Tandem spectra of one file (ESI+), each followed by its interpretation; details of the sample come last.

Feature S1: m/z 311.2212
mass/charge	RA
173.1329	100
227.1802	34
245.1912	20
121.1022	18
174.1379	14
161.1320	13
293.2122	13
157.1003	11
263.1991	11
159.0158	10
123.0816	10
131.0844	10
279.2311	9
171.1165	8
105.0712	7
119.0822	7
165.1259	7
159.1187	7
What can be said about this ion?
Tentative composition C18H31O4+. It comes off at 4.6 min.

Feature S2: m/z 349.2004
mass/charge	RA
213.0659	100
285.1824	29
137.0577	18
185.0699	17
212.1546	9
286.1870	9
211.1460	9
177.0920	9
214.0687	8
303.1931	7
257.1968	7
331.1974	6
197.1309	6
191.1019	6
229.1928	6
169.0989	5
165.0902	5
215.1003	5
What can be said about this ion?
Likely formula C20H28O5 ([M+H]+, ion C20H29O5+). Much of the strong signal is not assigned to this ion. It comes off at 4.7 min.

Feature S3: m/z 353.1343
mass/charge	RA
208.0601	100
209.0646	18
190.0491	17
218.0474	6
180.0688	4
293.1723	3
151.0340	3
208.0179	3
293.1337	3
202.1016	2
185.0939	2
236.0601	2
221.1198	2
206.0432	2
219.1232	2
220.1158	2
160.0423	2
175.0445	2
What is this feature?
Likely formula C16H20N2O7 ([M+H]+, ion C16H21N2O7+). This scan alone may not settle the call. It comes off at 2.7 min.
Fragment ions: 208.0601: C10H10NO4+

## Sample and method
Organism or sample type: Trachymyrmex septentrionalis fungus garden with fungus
MS platform: maXis
Run details: strain: JKS1884; material: fungus garden; method: C18 reverse phase, ESI positive, maXis Q-TOF; extract: dichloromethane-methanol 2:1
Title: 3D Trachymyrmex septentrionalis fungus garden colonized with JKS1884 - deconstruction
